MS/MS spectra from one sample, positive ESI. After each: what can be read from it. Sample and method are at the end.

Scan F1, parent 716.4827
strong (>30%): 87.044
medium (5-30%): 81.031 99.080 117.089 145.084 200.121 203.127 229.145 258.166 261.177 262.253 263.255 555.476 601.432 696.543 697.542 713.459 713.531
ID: Fragments with one fitting formula: 87.044 C4H7O2+. It comes off at 515 s.

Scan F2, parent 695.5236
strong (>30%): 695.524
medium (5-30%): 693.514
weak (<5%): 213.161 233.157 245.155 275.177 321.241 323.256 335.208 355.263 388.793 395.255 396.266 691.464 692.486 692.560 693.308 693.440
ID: Composition C42H72NaO6+; not identified further. Another ion of the same compound would help confirm this. It comes off at 518 s.

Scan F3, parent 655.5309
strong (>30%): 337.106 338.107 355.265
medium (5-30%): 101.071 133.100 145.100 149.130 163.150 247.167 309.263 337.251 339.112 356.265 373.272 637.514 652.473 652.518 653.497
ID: Composition C42H71O5+; not identified further. A better scan would help confirm this. It comes off at 518 s.

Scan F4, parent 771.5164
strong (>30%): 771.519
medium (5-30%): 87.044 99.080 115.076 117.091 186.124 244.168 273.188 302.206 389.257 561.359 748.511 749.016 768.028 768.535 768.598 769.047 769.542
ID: Fragments with one fitting formula: 117.091 C6H13O2+, 87.044 C4H7O2+. It comes off at 519 s.

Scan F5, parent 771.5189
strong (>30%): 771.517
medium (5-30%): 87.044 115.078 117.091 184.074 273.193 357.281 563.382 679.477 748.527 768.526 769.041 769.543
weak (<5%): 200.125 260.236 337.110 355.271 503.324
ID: Fragments with one fitting formula: 117.091 C6H13O2+, 87.044 C4H7O2+. It comes off at 520 s.

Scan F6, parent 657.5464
strong (>30%): 283.263 [C18H35O2+] 357.279 [C24H37O2+] 358.281
weak (<5%): 161.131 175.149 215.181 247.169 247.242 249.181 261.185 265.252 284.263 339.266 359.283 654.422 654.467 655.448
ID: Ion C42H73O5+, likely [M+H]+ of C42H72O5; structure open. (p = 0.81). It comes off at 521 s.
Chance of each structure for C42H72O5 [M+H]+: CCCCCCCCC=CCCCCCCCC(=O)OC1CCC2(C)C(CCC3C2CC(O)C2(C)C(C(C)CCC(=O)O)CCC32)C1 30% | CCCCCCCCC=CCCCCCCCC(=O)OC1CCC2(C)C(C1)CC(O)C1C2CCC2(C)C(C(C)CCC(=O)O)CCC12 (in silico) 7% | other 63%

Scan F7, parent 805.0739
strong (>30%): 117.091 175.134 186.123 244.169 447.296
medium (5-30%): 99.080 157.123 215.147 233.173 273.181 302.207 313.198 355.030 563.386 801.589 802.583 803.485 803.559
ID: Fragments with one fitting formula: 157.123 C9H17O2+, 117.091 C6H13O2+, 99.080 C6H11O+. It comes off at 522 s.

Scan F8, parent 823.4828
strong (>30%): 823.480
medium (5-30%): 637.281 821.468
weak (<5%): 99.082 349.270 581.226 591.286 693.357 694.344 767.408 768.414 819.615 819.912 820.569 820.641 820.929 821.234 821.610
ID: Composition C42H72NaO14+; not identified further. A better scan would help confirm this. It comes off at 522 s.

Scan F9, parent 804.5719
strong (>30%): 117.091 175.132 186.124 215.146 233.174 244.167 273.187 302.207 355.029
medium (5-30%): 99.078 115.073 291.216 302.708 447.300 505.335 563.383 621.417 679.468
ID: Fragments with one fitting formula: 117.091 C6H13O2+. It comes off at 522 s.

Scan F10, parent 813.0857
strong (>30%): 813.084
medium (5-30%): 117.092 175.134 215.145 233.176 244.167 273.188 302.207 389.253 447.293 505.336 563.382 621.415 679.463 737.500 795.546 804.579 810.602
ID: Fragments with one fitting formula: 117.092 C6H13O2+. It comes off at 524 s.

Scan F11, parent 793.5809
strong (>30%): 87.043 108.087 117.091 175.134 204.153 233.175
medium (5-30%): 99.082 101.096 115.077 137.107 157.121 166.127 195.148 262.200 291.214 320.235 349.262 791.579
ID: Fragments with one fitting formula: 137.107 C8H13N2+, 117.091 C6H13O2+, 101.096 C6H13O+. It comes off at 524 s.

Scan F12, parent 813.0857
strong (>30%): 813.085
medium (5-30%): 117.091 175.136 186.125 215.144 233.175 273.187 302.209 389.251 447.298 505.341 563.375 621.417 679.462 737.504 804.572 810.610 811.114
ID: Fragments with one fitting formula: 117.091 C6H13O2+. It comes off at 525 s.

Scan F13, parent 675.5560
strong (>30%): 357.280 [C24H37O2+] 365.136
medium (5-30%): 283.263 [C18H35O2+] 337.106 358.282
weak (<5%): 135.119 161.134 175.148 193.122 195.138 206.141 215.179 321.259 339.267 366.143 673.470 673.528 675.549 [C42H75O6+ precursor]
ID: Best ion formula, uncertain: C42H75O6+. (p = 0.68). It comes off at 525 s.
Chance of each structure for C42H74O6 [M+H]+: CCCCCCC(O)CCCCCCCCCCC(=O)OC1CCC2(C)C(CCC3C2CC(O)C2(C)C(C(C)CCC(=O)O)CCC32)C1 (in silico) 7% | CCCCCCC(O)CCCCCCCCCCC(=O)OC1CCC2(C)C(C1)CC(O)C1C2CCC2(C)C(C(C)CCC(=O)O)CCC12 (in silico) 4% | other 89%

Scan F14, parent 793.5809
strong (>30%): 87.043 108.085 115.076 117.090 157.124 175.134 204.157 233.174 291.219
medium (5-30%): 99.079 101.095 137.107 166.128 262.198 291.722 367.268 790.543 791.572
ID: Fragments with one fitting formula: 137.107 C8H13N2+, 115.076 C6H11O2+. It comes off at 525 s.

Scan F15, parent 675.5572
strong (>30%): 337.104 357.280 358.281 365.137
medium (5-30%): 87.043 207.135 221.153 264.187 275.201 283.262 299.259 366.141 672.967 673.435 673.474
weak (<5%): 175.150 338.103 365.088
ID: Ion C42H75O6+, likely [M+H]+ of C42H74O6; structure open. It comes off at 526 s.

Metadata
Species: Homo sapiens
Acquired on: maXis
Preparation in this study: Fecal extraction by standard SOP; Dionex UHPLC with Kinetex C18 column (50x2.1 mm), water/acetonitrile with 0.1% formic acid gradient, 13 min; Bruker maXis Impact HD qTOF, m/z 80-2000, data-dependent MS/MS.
Material: feces
Project: Danone fermentation study
Accession: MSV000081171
